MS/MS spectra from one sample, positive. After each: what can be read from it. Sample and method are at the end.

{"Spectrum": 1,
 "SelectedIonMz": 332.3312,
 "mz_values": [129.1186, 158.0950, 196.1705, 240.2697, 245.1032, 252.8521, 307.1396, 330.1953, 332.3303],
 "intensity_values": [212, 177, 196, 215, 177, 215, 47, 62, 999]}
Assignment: [M]+ of C23H42N; a weak lead is Benzyl-dimethyl-tetradecylammonium, CCCCCCCCCCCCCC[N+](C)(C)Cc1ccccc1 or something close to it. Observed at 6.6 min.

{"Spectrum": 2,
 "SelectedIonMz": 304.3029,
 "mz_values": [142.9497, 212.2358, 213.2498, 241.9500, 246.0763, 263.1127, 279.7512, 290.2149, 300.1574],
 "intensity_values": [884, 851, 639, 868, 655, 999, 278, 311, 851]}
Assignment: Ion formula probably C21H38N+. A better scan would help confirm this. Observed at 5.9 min.

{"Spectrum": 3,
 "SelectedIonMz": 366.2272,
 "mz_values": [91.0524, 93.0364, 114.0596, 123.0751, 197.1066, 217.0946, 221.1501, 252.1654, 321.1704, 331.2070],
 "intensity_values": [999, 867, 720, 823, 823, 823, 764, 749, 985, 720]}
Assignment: Mass differences fit C2H7N to 321.1704. Observed at 4.7 min.

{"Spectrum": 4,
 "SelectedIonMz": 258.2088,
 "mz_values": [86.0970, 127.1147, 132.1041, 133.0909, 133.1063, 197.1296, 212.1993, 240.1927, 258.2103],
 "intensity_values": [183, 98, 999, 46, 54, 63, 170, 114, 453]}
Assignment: Ion formula probably C14H28NO3+. A better scan would help confirm this. Much of the strong signal is not assigned to this ion. Observed at 5.0 min.

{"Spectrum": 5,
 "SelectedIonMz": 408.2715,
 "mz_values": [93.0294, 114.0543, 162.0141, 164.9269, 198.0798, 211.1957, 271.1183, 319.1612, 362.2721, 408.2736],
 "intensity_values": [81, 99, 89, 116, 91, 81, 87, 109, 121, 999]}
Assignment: Ion formula probably C23H38NO5+. A better scan would help confirm this. Observed at 5.7 min.

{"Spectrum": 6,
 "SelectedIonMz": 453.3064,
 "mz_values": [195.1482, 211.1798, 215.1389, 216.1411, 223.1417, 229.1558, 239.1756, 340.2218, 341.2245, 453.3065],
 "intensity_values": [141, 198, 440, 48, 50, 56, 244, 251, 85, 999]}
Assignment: Ion C23H41N4O5+, likely [M+H]+ of C23H40N4O5; structure open. Observed at 3.1 min.
Peak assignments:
  m/z 453.3065 precursor
  m/z 340.2218 C17H30N3O4+
  m/z 239.1756 C13H23N2O2+
  m/z 215.1389 C10H19N2O3+
  m/z 211.1798 C12H23N2O+
  m/z 195.1482 C11H19N2O+

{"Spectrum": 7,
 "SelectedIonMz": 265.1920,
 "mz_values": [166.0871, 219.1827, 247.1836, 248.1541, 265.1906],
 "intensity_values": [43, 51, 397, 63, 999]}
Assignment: Composition C15H25N2O2+; not identified further. A better scan would help confirm this. Observed at 4.4 min.

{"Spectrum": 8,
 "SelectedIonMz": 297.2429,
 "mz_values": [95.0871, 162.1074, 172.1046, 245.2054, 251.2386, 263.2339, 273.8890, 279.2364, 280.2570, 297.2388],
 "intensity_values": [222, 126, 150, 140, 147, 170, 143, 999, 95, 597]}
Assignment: Ion formula probably C18H33O3+. Observed at 6.3 min.

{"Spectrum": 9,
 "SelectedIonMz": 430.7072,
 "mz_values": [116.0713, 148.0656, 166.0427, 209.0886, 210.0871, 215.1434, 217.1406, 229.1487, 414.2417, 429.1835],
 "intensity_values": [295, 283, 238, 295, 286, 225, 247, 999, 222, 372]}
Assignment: Fragments with one fitting formula: 116.0713 C5H10NO2+. Observed at 3.7 min.

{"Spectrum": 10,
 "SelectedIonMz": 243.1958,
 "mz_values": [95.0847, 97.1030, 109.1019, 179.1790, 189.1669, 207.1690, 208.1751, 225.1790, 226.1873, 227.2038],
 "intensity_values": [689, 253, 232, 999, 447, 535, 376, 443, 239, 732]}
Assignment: Ion formula probably C14H27O3+. A better scan would help confirm this. Much of the strong signal is not assigned to this ion. Observed at 5.5 min.

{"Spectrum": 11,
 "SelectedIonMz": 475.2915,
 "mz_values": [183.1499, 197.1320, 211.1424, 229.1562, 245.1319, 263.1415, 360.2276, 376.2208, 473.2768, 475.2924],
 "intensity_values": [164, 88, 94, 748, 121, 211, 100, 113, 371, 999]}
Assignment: Ion formula probably C23H40N4NaO5+. Another ion of the same compound would help confirm this. Observed at 3.1 min.
Peak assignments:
  m/z 475.2924 precursor
  m/z 263.1415 C14H19N2O3+
  m/z 183.1499 C10H19N2O+

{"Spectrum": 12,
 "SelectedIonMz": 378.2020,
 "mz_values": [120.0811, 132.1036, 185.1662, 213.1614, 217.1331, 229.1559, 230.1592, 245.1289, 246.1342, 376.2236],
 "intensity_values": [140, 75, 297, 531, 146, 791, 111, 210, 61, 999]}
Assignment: Ion formula probably C19H28N3O5+. This spectrum alone may not be enough to confirm it. Observed at 2.8 min.
Ranked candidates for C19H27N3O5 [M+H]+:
  Tyr-Pro-Val, CC(C)C(NC(=O)C1CCCN1C(=O)C(N)Cc1ccc(O)cc1)C(=O)O (0.40)
  not listed (0.60)
Peak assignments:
  m/z 245.1289 C14H17N2O2+
  m/z 217.1331 C13H17N2O+
  m/z 185.1662 C10H21N2O+
  m/z 132.1036 C6H14NO2+
  m/z 120.0811 C8H10N+

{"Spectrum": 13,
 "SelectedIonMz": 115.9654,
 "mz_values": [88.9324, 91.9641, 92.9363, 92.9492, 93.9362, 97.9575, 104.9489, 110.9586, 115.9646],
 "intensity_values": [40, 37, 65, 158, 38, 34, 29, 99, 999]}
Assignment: Likely inorganic or metal-containing ion. A better scan would help confirm this. Observed at 10.0 min.

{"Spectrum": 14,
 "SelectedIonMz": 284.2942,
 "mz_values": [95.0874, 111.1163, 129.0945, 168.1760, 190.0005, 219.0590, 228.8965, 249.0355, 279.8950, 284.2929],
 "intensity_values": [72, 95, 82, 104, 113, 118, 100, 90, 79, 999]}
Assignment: Ion formula probably C18H38NO+. Observed at 8.4 min.

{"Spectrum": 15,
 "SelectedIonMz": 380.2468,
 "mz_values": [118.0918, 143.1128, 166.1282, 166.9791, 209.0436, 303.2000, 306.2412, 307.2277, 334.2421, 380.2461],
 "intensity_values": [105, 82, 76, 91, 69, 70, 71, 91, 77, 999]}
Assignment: Mass differences fit CH2O2 to 334.2421. Observed at 5.1 min.

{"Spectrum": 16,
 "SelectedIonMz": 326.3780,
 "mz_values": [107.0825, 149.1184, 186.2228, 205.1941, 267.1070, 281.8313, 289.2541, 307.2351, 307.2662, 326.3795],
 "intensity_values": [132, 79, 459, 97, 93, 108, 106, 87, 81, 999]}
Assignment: [M]+ of C22H48N; a weak lead is Didecyl-dimethylammonium, CCCCCCCCCC[N+](C)(C)CCCCCCCCCC or something close to it. Observed at 6.9 min.

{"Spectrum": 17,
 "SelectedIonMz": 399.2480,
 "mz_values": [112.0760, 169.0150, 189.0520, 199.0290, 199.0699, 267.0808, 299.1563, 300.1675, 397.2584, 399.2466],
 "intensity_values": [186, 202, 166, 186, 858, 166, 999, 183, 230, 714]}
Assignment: Ion formula probably C18H40O7P+. Much of the strong signal is not assigned to this ion. Observed at 6.2 min.

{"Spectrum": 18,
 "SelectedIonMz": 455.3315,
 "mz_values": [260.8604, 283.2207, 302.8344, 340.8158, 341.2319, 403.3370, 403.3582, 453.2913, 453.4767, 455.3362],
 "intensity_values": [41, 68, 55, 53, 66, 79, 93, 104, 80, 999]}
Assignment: Ion formula probably C24H48NaO6+. Another ion of the same compound would help confirm this. Observed at 7.5 min.

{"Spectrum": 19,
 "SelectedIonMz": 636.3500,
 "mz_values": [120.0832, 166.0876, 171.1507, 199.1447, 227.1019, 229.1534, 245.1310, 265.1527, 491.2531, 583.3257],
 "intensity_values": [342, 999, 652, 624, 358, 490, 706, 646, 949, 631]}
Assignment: Fragments with one fitting formula: 171.1507 C9H19N2O+. Observed at 3.9 min.

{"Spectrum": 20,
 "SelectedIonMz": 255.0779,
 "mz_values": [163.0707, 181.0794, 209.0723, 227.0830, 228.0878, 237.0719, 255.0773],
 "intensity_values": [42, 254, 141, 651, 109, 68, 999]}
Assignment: Ion C14H11N2O3+, likely [M+H]+ of C14H10N2O3; structure open. A better scan would help confirm this. Observed at 4.0 min.
Ranked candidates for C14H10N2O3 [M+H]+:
  9H-Pyrido(3,4-b)indole-3-carboxylic acid, 1-acetyl-, CC(=O)c1nc(C(=O)O)cc2c1[nH]c1ccccc12 (0.13)
  O=C(O)c1cc2c([nH]c3ccccc32)c(C=CO)n1 (in silico) (0.04)
  5-methyl-4-oxo-1H-1,10-phenanthroline-2-carboxylic acid, Cc1cc2cccnc2c2[nH]c(C(=O)O)cc(=O)c12 (0.03)
  not listed (0.80)
Peak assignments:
  m/z 255.0773 precursor
  m/z 227.0830 C13H11N2O2+ (CO lost)
  m/z 209.0723 C13H9N2O+ (CH2O2 lost)

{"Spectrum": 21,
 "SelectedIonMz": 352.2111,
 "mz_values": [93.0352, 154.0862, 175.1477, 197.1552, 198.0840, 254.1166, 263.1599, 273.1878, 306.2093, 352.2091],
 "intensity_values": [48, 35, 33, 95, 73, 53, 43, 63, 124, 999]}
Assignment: Ion formula probably C19H30NO5+. Observed at 4.5 min.
Peak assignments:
  m/z 352.2091 precursor
  m/z 306.2093 C18H28NO3+ (CH2O2 lost)
  m/z 273.1878 C18H25O2+ (CH5NO3 lost)
  m/z 254.1166 C16H16NO2+ (C3H14O3 lost)
  m/z 197.1552 C12H21O2+
  m/z 175.1477 C13H19+
  m/z 154.0862 C8H12NO2+
  m/z 93.0352 C6H5O+

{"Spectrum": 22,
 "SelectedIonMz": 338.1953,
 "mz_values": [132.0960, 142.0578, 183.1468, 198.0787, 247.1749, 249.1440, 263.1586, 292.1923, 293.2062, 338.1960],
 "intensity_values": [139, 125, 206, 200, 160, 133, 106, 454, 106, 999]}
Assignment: Ion formula probably C18H28NO5+. Observed at 4.2 min.

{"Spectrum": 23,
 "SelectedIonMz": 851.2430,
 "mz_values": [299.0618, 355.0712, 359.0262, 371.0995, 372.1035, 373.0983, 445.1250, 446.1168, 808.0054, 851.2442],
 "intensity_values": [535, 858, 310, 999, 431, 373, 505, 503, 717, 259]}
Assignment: Likely siloxane background ion. Observed at 9.5 min.

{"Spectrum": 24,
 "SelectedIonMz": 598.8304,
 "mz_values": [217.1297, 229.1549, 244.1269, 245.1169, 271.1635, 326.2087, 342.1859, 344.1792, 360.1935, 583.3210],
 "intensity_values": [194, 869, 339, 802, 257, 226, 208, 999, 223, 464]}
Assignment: Unknown. Observed at 3.7 min.

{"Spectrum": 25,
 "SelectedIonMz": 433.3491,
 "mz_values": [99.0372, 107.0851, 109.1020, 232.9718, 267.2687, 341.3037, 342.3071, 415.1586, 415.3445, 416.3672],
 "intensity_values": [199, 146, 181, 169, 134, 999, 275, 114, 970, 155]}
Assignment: Ion C24H49O6+, likely [M+H]+ of C24H48O6; structure open. Observed at 7.5 min.
Ranked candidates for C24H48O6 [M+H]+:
  3-(2,3-Dihydroxypropoxy)-2-hydroxypropyl stearate, CCCCCCCCCCCCCCCCCC(=O)OCC(O)COCC(O)CO (0.39)
  CC(C)CCCCCCCCCCCCCCC(=O)OCC(O)COCC(O)CO (0.09)
  [2-(2,3-dihydroxypropoxy)-3-hydroxypropyl] octadecanoate, CCCCCCCCCCCCCCCCCC(=O)OCC(CO)OCC(O)CO (0.05)
  CCCCCCCCCCCCCCCCCC(=O)OC(CO)COCC(O)CO (0.04)
  not listed (0.43)
Peak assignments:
  m/z 415.3445 C24H47O5+ (H2O lost)
  m/z 341.3037 C21H41O3+ (C3H8O3 lost)
  m/z 267.2687 C18H35O+
  m/z 109.1020 C8H13+
  m/z 107.0851 C8H11+

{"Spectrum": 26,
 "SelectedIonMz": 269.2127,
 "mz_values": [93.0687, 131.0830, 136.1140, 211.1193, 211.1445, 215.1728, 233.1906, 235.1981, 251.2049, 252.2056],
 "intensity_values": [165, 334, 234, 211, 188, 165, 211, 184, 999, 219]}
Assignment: Ion formula probably C16H29O3+. A better scan would help confirm this. Observed at 5.6 min.

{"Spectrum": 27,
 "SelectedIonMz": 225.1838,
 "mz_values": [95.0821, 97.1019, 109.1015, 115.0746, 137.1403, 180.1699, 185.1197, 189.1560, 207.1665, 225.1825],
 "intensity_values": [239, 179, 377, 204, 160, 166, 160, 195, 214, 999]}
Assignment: Ion formula probably C14H25O2+. Observed at 5.5 min.

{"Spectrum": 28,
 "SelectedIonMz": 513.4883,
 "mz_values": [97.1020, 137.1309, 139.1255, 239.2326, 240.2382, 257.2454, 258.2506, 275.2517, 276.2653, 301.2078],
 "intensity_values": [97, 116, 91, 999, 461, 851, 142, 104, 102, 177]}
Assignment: Ion formula probably C32H65O4+. A better scan would help confirm this. Much of the strong signal is not assigned to this ion. Observed at 7.7 min.

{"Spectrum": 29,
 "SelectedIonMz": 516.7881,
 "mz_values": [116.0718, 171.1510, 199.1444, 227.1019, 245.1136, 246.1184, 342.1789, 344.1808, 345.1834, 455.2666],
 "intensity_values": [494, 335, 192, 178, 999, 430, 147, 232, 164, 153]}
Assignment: Fragments with one fitting formula: 171.1510 C9H19N2O+, 116.0718 C5H10NO2+. Observed at 3.4 min.

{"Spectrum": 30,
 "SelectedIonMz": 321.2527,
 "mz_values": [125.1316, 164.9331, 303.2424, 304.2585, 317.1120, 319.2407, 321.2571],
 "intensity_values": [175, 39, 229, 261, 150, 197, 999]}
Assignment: Ion formula probably C19H33N2O2+. A better scan would help confirm this. Observed at 5.9 min.

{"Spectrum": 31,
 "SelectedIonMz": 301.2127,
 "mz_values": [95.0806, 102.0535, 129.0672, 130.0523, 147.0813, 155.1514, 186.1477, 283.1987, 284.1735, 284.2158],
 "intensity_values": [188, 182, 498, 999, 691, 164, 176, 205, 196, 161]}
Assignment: Fragments with one fitting formula: 102.0535 C4H8NO2+. Tentative formulas, best first: C15H29N2O4+, score 0.32. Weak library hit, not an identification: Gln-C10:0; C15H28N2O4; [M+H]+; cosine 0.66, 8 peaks. Observed at 4.3 min.

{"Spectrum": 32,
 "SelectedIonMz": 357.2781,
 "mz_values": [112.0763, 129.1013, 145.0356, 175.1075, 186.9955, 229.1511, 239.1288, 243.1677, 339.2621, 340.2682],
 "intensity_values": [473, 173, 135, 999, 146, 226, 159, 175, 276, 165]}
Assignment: Ion C19H37N2O4+, likely [M+H]+ of C19H36N2O4; structure open. Class: Carboxylic acids and derivatives. A better scan would help confirm this. Observed at 5.1 min.
Ranked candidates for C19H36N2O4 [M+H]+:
  CCCCCCCCCCCC(=O)NC(CCCNC(C)=O)C(=O)O (in silico) (0.07)
  CCCCCCCCCCCC(=O)NCCCC(NC(C)=O)C(=O)O (in silico) (0.07)
  not listed (0.86)
Peak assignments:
  m/z 339.2621 C19H35N2O3+ (H2O lost)
  m/z 243.1677 C12H23N2O3+
  m/z 175.1075 C7H15N2O3+
  m/z 129.1013 C6H13N2O+
  m/z 112.0763 C6H10NO+

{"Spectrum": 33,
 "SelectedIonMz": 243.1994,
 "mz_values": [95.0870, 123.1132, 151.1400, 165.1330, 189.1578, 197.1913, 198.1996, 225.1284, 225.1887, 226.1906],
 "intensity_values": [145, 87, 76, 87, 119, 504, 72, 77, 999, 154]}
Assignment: Mass differences fit H2O to 225.1887. Fragments with one fitting formula: 95.0870 C7H11+. Observed at 5.7 min.

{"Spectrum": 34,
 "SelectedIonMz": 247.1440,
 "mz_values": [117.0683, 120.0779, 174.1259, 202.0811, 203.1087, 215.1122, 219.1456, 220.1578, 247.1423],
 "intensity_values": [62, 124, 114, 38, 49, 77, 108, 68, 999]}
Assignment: Ion formula probably C14H19N2O2+. Observed at 3.1 min.

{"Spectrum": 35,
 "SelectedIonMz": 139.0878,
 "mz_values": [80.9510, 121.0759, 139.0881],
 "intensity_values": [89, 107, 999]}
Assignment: Ion C7H11N2O+, likely [M+H]+ of C7H10N2O; structure open. A better scan would help confirm this. Observed at 7.0 min.
Peak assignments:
  m/z 139.0881 precursor
  m/z 121.0759 C7H9N2+ (H2O lost)

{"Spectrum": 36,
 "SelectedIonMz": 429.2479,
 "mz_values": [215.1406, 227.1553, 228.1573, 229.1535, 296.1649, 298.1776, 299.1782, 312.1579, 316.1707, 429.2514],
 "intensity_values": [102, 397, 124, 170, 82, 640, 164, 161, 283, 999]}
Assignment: Tentative formulas, best first: C23H33N4O4+, score 0.09. Observed at 3.8 min.

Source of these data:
Sample origin: Staphylococcus haemolyticus
Instrument: maXis
Sample metadata: setting: healthy human skin isolate; extract: methanol; material: bacterial culture supernatant extract; medium: Tryptic Soy Broth
Data set: Staphylococcus healthy skin isolates
Repository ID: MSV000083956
